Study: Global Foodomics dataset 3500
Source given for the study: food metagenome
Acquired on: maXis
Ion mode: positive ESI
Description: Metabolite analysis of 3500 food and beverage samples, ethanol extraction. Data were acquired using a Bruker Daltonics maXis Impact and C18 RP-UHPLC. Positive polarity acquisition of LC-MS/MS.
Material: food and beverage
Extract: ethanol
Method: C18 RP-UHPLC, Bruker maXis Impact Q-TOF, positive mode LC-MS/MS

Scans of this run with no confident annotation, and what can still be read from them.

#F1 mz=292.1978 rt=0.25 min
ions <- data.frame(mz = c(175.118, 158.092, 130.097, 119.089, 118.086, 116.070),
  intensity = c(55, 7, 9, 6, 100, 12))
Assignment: By mass alone: 130.097 C5H12N3O+, 118.086 C5H12NO2+, 116.070 C5H10NO2+. Candidate ion formulas, none certain: C11H26N5O4+ (score 0.66, explains 82%). If right, neutral C11H25N5O4, [M+H]+.

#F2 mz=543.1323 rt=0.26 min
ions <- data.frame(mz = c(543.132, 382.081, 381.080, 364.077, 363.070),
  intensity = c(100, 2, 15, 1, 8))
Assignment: Mass differences fit C6H10O5 to 381.080. C21H28NaO15+; most likely C21H28O15 as [M+Na]+. No structure assigned. (p = 0.87)

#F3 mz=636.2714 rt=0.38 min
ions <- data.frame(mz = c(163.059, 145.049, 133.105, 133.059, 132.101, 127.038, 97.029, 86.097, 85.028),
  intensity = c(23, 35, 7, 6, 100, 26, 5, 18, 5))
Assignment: By mass alone: 132.101 C6H14NO2+, 97.029 C5H5O2+, 86.097 C5H12N+.

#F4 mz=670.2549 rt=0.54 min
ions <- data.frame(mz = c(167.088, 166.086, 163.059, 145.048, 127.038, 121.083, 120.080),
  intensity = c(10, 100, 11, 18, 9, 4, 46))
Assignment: Best ion formula, uncertain: C27H44NO18+. Another ion of the same compound would help confirm this. (p = 0.54)

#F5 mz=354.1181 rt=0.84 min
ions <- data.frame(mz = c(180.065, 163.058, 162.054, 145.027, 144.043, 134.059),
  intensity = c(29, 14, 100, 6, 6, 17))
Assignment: [M+H]+ of C16H19NO8; a weak lead is Nc1ccc(C=CC(=O)OC2CC(O)(C(=O)O)CC(O)C2O)cc1O or something close to it. (p = 0.52).
Ranked candidates for C16H19NO8 [M+H]+: Nc1cc(C=CC(=O)OC2CC(O)(C(=O)O)CC(O)C2O)ccc1O 28%; Nc1ccc(C=CC(=O)OC2CC(O)(C(=O)O)CC(O)C2O)cc1O 28%; other 44%

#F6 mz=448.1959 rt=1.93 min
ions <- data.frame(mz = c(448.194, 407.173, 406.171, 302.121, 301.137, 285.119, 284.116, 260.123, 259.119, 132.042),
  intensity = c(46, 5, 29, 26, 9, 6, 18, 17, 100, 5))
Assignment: Tentatively NC1=NC2NCC(CNc3ccc(C(=O)NC(CCC(=O)O)C(=O)O)cc3)NC2C(=O)N1 (C19H25N7O6, [M+H]+). (p = 0.58).
Ranked candidates for C19H25N7O6 [M+H]+: NC1=NC2NCC(CNc3ccc(C(=O)NC(CCC(=O)O)C(=O)O)cc3)NC2C(=O)N1 58%; other 42%

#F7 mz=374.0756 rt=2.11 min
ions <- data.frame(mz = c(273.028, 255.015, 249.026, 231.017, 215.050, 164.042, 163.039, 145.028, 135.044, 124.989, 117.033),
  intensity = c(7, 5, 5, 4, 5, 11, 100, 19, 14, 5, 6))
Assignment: Candidate ion formulas, none certain: C13H17N3O8P+ (score 0.14, explains 91%).

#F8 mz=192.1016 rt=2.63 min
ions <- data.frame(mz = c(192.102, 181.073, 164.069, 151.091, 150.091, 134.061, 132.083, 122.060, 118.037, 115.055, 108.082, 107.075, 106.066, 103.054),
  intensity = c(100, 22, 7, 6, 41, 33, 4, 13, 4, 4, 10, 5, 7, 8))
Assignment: Mass differences fit C2H4 to 164.069, C2H2O to 150.091. Ion formula C11H14NO2+; adduct and structure open. This scan alone may not settle the call.

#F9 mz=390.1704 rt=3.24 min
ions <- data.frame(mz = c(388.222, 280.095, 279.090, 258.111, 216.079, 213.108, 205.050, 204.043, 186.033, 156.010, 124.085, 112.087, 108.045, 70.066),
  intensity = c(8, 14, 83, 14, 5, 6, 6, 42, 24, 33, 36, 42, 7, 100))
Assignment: By mass alone: 112.087 C5H10N3+, 108.045 C6H6NO+.

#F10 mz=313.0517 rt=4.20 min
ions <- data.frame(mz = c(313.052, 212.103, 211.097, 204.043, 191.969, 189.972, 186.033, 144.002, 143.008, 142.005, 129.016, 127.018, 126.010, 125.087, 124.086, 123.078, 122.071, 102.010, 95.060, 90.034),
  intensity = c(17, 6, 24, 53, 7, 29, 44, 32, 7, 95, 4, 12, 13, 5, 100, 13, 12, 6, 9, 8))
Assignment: Tentatively Cc1cc(C)nc(NS(=O)(=O)c2ccc(N)c(Cl)c2)n1 (C12H13ClN4O2S, [M+H]+). Likely class: Benzene and substituted derivatives. (p = 0.65).
Ranked candidates for C12H13ClN4O2S [M+H]+: Cc1cc(C)nc(NS(=O)(=O)c2ccc(N)c(Cl)c2)n1 65%; Cc1cc(C)nc(NS(=O)(=O)c2ccc(N)cc2Cl)n1 5%; other 30%

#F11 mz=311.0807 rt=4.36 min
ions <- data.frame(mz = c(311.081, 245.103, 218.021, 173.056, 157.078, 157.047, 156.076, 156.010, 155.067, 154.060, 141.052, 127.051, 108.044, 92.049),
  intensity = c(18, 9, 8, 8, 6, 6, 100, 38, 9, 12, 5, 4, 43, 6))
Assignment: Likely Sulfadimethoxine, COc1cc(NS(=O)(=O)c2ccc(N)cc2)nc(OC)n1 (C12H14N4O4S, [M+H]+). Likely class: Benzene and substituted derivatives. (p = 0.78).
Ranked candidates for C12H14N4O4S [M+H]+: Sulfadimethoxine, COc1cc(NS(=O)(=O)c2ccc(N)cc2)nc(OC)n1 78%; sulphamoprine, COc1cc(OC)nc(NS(=O)(=O)c2ccc(N)cc2)n1 9%; Sulfadoxine, COc1ncnc(NS(=O)(=O)c2ccc(N)cc2)c1OC 5%; other 8%

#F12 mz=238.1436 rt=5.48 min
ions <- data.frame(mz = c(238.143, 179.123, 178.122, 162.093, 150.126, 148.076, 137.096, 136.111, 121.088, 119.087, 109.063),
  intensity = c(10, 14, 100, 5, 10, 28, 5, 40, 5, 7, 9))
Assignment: Mass differences fit C2H4O2 to 178.122. C13H20NO3+; most likely C13H19NO3 as [M+H]+. No structure assigned. This scan alone may not settle the call. (p = 0.82)

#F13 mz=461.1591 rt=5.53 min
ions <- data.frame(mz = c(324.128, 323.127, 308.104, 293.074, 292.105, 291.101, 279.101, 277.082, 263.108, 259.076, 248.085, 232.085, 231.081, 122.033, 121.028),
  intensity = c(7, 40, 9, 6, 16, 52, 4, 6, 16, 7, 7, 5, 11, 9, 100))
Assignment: C27H25O7+; most likely C27H24O7 as [M+H]+. No structure assigned. This scan alone may not settle the call. (p = 0.70)

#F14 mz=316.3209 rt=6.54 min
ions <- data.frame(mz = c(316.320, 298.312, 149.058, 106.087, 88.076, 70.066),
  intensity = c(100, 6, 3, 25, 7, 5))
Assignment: Ion formula C19H42NO2+; adduct and structure open. This scan alone may not settle the call. (p = 0.98)

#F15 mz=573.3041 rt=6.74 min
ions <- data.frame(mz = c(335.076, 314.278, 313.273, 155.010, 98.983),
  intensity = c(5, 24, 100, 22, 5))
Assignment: Likely the lipid LPI 16:0 (C25H49O12P, [M+H]+). (p = 0.89)

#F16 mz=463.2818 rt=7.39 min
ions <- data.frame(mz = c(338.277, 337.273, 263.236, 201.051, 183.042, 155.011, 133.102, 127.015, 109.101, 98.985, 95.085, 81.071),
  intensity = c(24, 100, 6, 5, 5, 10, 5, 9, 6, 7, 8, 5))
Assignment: [M+H]+ of C23H43O7P; a weak lead is CCCCCC=CCC=CCCCCCCCC(=O)OCC(O)COP(=O)(O)OCC or something close to it. (p = 0.53).
Ranked candidates for C23H43O7P [M+H]+: CCCCCC=CCC=CCCCCCCCC(=O)OCC(O)COP(=O)(O)OCC 41%; CCCCCC=CCC=CCCCCCCCC(=O)OC(CO)COP(=O)(O)OCC (in silico) 5%; other 54%

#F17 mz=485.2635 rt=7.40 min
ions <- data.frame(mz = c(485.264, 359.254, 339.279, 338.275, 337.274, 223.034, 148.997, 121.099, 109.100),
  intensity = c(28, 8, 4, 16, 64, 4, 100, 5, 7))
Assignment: [M+Na]+ of C23H43O7P; a weak lead is CCCCCC=CCC=CCCCCCCCC(=O)OCC(O)COP(=O)(O)OCC or something close to it. Likely class: Glycerophospholipids. (p = 0.52).
Ranked candidates for C23H43O7P [M+Na]+: CCCCCC=CCC=CCCCCCCCC(=O)OCC(O)COP(=O)(O)OCC 35%; CCCCCC=CCC=CCCCCCCCC(=O)OCC(O)COP(=O)(OC)OC (in silico) 7%; other 58%

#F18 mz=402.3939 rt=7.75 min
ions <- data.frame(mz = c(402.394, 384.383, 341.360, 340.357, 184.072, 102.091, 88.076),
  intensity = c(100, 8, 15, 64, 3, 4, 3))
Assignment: Mass differences fit H2O to 384.383. [M+H]+ of C24H51NO3; a weak lead is 2-[2-(2-hydroxyethoxy)ethyl-octadecylamino]ethanol, CCCCCCCCCCCCCCCCCCN(CCO)CCOCCO or something close to it. Likely class: Organonitrogen compounds. (p = 0.69).
Ranked candidates for C24H51NO3 [M+H]+: 2-[2-(2-hydroxyethoxy)ethyl-octadecylamino]ethanol, CCCCCCCCCCCCCCCCCCN(CCO)CCOCCO 69%; other 31%

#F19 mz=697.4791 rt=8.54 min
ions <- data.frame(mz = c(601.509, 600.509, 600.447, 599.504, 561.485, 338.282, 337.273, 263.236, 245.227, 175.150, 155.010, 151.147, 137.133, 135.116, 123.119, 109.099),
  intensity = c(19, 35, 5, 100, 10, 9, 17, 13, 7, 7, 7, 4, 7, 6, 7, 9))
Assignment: A weak lead: PA 36:4, C39H69O8P, [M+H]+. (p = 0.52)

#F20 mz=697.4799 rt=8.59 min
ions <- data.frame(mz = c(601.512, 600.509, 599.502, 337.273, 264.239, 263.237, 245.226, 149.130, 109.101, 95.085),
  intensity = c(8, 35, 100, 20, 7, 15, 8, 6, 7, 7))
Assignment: Mass differences fit H3PO4 to 599.502. A weak lead: PA 36:4, C39H69O8P, [M+H]+. (p = 0.52)

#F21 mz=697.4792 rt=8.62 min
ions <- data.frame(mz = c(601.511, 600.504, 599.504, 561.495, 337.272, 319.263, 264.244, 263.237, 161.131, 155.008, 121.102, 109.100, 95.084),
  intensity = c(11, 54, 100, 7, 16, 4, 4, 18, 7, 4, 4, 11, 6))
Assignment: A weak lead: PA 36:4, C39H69O8P, [M+H]+. This scan alone may not settle the call. (p = 0.56)

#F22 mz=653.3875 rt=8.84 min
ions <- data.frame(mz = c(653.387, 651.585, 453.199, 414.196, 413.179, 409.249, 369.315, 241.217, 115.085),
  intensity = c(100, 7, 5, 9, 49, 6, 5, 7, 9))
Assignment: C33H58NaO11+; most likely C33H58O11 as [M+Na]+. No structure assigned. This scan alone may not settle the call. (p = 0.85)
